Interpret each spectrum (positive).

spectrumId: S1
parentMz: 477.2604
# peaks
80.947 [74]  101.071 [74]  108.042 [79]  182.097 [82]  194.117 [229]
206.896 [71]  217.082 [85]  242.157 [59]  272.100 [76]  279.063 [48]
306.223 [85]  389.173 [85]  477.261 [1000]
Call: Tentative composition C28H38NaO5+. This ion alone may not settle the call. Retention 1124 s.

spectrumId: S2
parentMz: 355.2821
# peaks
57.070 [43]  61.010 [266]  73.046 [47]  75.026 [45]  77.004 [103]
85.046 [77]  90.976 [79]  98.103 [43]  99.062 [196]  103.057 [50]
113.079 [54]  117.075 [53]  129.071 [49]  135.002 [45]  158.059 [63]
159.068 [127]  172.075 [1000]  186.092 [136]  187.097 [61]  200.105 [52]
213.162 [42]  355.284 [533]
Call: Ion C24H36NO+, likely [M+H]+ of C24H35NO; structure open. The selected precursor is its M+1 isotope peak. Retention 1131 s.

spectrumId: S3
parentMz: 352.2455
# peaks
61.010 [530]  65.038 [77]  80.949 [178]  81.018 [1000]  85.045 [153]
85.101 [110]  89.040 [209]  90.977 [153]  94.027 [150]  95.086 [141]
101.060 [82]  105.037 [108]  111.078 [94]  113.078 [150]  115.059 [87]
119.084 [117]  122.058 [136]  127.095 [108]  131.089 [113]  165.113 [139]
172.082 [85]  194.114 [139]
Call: Tentative composition C18H35NNaO4+. Retention 1124 s.
Fragment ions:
- 194.114 = C9H17NNaO2+
- 165.113 = C7H17O4+
- 122.058 = C5H9NNaO+
- 111.078 = C5H12NaO+
- 101.060 = C5H9O2+
- 95.086 = C7H11+
- 94.027 = C3H5NNaO+
- 85.101 = C6H13+
- 81.018 = CH5O4+
- 65.038 = C5H5+

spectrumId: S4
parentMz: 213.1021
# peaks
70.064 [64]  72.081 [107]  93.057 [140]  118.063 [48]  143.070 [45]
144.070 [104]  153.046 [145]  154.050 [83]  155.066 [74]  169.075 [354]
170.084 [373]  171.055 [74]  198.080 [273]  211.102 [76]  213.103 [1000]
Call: Ion C13H13N2O+, likely [M+H]+ of C13H12N2O; structure open. Retention 1123 s.

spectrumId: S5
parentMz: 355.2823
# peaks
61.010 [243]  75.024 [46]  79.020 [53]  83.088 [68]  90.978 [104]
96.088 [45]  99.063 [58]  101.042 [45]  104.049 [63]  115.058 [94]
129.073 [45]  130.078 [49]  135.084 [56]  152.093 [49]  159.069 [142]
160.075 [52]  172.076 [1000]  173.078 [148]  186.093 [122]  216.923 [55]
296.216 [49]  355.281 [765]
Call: Ion C24H36NO+, likely [M+H]+ of C24H35NO; structure open. The selected precursor is its M+1 isotope peak. Retention 1131 s.

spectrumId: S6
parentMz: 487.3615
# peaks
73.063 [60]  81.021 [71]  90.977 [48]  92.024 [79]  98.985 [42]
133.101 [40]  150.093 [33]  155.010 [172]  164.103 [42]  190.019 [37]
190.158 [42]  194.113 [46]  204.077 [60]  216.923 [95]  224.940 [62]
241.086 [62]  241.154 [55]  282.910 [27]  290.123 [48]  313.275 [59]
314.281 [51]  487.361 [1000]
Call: Small ions: 133.101 C10H13+, 92.024 C4H2N3+. Formula: undetermined. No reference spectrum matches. Retention 1123 s.

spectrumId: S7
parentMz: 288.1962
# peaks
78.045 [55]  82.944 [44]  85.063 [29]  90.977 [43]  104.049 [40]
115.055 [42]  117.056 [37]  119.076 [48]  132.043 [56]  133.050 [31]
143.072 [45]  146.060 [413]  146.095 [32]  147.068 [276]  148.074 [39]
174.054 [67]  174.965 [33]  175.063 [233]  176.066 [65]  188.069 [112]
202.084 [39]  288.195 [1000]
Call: The ion is C18H26NO2+. This scan alone may not settle the call. Retention 1129 s.
Fragment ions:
- 288.195 = precursor
- 175.063 = C10H9NO2+•
- 147.068 = C9H9NO+•
- 146.060 = C9H8NO+
- 115.055 = C9H7+
- 104.049 = C7H6N+
- 78.045 = C6H6+•

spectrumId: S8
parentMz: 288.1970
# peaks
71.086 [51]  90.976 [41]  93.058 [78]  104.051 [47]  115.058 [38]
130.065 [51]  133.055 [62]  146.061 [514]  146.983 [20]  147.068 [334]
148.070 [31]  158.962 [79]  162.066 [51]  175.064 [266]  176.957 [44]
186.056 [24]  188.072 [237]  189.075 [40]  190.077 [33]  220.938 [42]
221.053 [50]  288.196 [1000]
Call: The ion is C18H26NO2+. This scan alone may not settle the call. Retention 1128 s.
Fragment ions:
- 288.196 = precursor
- 147.068 = C9H9NO+•
- 146.061 = C9H8NO+
- 130.065 = C9H8N+
- 93.058 = C6H7N+•
- 71.086 = C5H11+

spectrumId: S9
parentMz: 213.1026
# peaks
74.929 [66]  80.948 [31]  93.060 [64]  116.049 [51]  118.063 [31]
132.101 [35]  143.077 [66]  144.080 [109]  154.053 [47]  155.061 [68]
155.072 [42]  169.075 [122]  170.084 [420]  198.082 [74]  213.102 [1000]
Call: Ion C13H13N2O+, likely [M+H]+ of C13H12N2O; structure open. This scan alone may not settle the call. Retention 1125 s.
Chance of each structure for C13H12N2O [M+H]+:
- Harmine, COc1ccc2c(c1)[nH]c1c(C)nccc12 (0.39)
- 6-Methoxyharman, COc1ccc2[nH]c3c(C)nccc3c2c1 (0.08)
- not listed (0.53)
Fragment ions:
- 213.102 = precursor
- 170.084 = C11H10N2+•
- 155.061 = C10H7N2+
- 154.053 = C10H6N2+•
- 144.080 = C10H10N+
- 116.049 = C8H6N+

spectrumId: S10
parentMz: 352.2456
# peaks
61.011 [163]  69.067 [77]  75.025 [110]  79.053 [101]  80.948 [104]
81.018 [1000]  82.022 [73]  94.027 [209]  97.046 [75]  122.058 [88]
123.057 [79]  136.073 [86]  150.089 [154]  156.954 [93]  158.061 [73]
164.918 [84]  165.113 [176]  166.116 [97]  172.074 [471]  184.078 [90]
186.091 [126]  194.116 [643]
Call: Ion C18H35NNaO4+, likely [M+Na]+ of C18H35NO4; structure open. This scan alone may not settle the call. Retention 1131 s.
Chance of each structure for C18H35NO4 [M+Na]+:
- CCCCCCCCC1OOC(CCCCCCCC(N)=O)O1 (in silico) (0.14)
- not listed (0.86)
Fragment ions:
- 194.116 = C9H17NNaO2+
- 165.113 = C7H17O4+
- 150.089 = C7H13NNaO+
- 136.073 = C6H11NNaO+
- 122.058 = C5H9NNaO+
- 94.027 = C3H5NNaO+
- 81.018 = CH5O4+

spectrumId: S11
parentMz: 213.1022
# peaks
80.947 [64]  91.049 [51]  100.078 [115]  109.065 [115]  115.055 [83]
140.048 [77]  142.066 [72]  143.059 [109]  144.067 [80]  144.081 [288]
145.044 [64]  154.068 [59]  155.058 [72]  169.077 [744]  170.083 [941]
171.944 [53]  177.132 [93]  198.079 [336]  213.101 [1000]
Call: The ion is C13H13N2O+. This scan alone may not settle the call. Retention 1130 s.
Fragment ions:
- 213.101 = precursor
- 198.079 = C12H10N2O+•
- 169.077 = C11H9N2+
- 144.081 = C10H10N+
- 115.055 = C9H7+
- 109.065 = C7H9O+

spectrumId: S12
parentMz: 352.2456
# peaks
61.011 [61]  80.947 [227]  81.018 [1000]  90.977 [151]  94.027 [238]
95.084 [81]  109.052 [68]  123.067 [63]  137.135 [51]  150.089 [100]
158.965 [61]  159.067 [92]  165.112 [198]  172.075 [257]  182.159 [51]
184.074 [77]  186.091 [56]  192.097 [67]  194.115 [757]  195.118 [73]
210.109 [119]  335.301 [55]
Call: Ion C18H35NNaO4+, likely [M+Na]+ of C18H35NO4; structure open. Retention 1127 s.
Chance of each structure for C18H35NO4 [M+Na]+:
- CCCCCCCCC1OOC(CCCCCCCC(N)=O)O1 (in silico) (0.19)
- not listed (0.81)
Fragment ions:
- 194.115 = C9H17NNaO2+
- 165.112 = C7H17O4+
- 150.089 = C7H13NNaO+
- 94.027 = C3H5NNaO+
- 81.018 = CH5O4+

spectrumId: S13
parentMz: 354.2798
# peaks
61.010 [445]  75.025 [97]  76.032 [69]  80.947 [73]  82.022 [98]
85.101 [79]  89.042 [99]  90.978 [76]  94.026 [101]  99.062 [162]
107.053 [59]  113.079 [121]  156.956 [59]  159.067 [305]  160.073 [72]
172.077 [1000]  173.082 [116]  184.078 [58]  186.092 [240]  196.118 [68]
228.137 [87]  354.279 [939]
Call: Ion C24H36NO+, likely [M+H]+ of C24H35NO; structure open. Class: Quinolines and derivatives. This scan alone may not settle the call. Retention 1127 s.
Chance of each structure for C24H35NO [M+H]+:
- CCCCCCCCC=CCCCCCc1cc(=O)c2ccccc2[nH]1 (in silico) (0.13)
- not listed (0.87)
Fragment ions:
- 354.279 = precursor
- 186.092 = C12H12NO+
- 172.077 = C11H10NO+
- 159.067 = C10H9NO+•
- 85.101 = C6H13+

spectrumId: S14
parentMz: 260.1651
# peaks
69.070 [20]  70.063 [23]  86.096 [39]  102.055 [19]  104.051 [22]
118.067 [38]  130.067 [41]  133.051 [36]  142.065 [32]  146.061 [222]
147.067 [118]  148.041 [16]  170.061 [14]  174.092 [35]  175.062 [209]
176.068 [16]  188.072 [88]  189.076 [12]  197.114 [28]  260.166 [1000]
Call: Ion C16H22NO2+, likely [M+H]+ of C16H21NO2; structure open. This scan alone may not settle the call. Retention 1125 s.
Chance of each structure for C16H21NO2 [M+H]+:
- 2-heptyl-3-hydroxy-4(1H)-Quinolone, CCCCCCCc1nc2ccccc2c(O)c1O (0.47)
- not listed (0.53)
Fragment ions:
- 260.166 = precursor
- 188.072 = C11H10NO2+
- 174.092 = C11H12NO+
- 147.067 = C9H9NO+•
- 146.061 = C9H8NO+
- 142.065 = C10H8N+
- 102.055 = C4H8NO2+
- 86.096 = C5H12N+
- 69.070 = C5H9+

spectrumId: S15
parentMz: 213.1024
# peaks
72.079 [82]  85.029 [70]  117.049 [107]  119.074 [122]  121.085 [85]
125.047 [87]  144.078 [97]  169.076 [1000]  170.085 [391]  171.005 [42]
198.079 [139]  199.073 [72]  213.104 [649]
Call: [M+H]+ of C13H12N2O, probably Harmine, COc1ccc2c(c1)[nH]c1c(C)nccc12. Retention 1124 s.
Chance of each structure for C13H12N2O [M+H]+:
- Harmine, COc1ccc2c(c1)[nH]c1c(C)nccc12 (0.83)
- not listed (0.17)
Fragment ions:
- 213.104 = precursor
- 198.079 = C12H10N2O+•
- 170.085 = C11H10N2+•
- 169.076 = C11H9N2+
- 119.074 = C8H9N+•

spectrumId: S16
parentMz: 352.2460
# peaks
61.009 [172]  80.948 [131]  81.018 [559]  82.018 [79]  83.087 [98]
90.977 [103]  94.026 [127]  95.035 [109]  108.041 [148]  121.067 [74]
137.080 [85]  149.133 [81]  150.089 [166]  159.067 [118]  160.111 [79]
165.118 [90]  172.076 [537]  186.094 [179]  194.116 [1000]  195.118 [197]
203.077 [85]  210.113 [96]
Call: Ion C18H35NNaO4+, likely [M+Na]+ of C18H35NO4; structure open. This scan alone may not settle the call. Retention 1131 s.
Chance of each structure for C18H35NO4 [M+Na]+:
- CCCCCCCCC1OOC(CCCCCCCC(N)=O)O1 (in silico) (0.14)
- not listed (0.86)
Fragment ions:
- 194.116 = C9H17NNaO2+
- 160.111 = C9H15NNa+
- 150.089 = C7H13NNaO+
- 149.133 = C11H17+
- 137.080 = C5H13O4+
- 108.041 = C4H7NNaO+
- 95.035 = C2H7O4+
- 94.026 = C3H5NNaO+
- 81.018 = CH5O4+

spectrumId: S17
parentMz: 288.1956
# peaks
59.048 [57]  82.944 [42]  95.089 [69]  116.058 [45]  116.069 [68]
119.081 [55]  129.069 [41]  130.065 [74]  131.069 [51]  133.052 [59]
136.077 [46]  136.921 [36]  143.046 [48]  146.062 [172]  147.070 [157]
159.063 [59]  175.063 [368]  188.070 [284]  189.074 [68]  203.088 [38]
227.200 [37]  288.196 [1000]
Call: The ion is C18H26NO2+. This scan alone may not settle the call. Retention 1126 s.

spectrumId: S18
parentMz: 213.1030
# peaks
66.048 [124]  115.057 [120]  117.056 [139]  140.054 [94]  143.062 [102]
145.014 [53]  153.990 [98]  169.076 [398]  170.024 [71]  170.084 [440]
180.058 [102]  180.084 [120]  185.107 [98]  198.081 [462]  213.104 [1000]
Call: Ion C13H13N2O+, likely [M+H]+ of C13H12N2O; structure open. Retention 1124 s.

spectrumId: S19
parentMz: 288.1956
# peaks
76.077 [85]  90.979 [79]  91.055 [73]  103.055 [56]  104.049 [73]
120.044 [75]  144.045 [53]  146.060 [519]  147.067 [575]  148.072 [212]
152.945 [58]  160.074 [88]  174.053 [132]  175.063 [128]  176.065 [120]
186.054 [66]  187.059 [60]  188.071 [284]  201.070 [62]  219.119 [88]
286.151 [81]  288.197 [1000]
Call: The ion is C18H26NO2+. This scan alone may not settle the call. Retention 1128 s.
Fragment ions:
- 288.197 = precursor
- 188.071 = C11H10NO2+
- 175.063 = C10H9NO2+•
- 147.067 = C9H9NO+•
- 146.060 = C9H8NO+
- 144.045 = C9H6NO+
- 120.044 = C7H6NO+
- 104.049 = C7H6N+
- 103.055 = C8H7+
- 91.055 = C7H7+

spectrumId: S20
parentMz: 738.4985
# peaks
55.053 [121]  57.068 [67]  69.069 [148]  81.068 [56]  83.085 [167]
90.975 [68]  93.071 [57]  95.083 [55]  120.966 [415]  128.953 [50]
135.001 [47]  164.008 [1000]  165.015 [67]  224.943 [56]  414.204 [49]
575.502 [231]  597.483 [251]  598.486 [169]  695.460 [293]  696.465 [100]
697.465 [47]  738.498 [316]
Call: Small ions: 83.085 C6H11+, 69.069 C5H9+. Formula: undetermined. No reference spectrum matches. Retention 1132 s.

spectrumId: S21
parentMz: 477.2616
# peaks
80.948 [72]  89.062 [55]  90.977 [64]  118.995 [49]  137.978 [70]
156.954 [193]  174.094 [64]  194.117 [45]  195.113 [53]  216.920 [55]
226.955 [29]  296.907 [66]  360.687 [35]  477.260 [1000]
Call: Tentative composition C28H38NaO5+. This ion alone may not settle the call. Retention 1124 s.

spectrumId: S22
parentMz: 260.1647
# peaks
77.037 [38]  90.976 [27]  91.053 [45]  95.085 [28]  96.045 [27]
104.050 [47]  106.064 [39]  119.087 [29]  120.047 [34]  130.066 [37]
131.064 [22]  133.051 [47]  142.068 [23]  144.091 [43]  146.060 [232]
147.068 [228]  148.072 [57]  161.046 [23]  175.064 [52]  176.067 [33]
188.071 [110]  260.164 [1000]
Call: Ion C16H22NO2+, likely [M+H]+ of C16H21NO2; structure open. This scan alone may not settle the call. Retention 1124 s.
Chance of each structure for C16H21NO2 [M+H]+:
- 2-heptyl-3-hydroxy-4(1H)-Quinolone, CCCCCCCc1nc2ccccc2c(O)c1O (0.47)
- not listed (0.53)
Fragment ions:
- 260.164 = precursor
- 188.071 = C11H10NO2+
- 147.068 = C9H9NO+•
- 146.060 = C9H8NO+
- 130.066 = C9H8N+
- 106.064 = C7H8N+
- 104.050 = C7H6N+
- 96.045 = C5H6NO+
- 95.085 = C7H11+
- 91.053 = C7H7+

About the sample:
Sample origin: Pseudomonas aeruginosa
MS platform: timsTOF Pro
Extract: methanol
Medium: LB medium
Time: grown to OD600 about 2
Method: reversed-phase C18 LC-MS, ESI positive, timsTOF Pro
Strain: isolate ESP067
Material: bacterial cell pellet
Data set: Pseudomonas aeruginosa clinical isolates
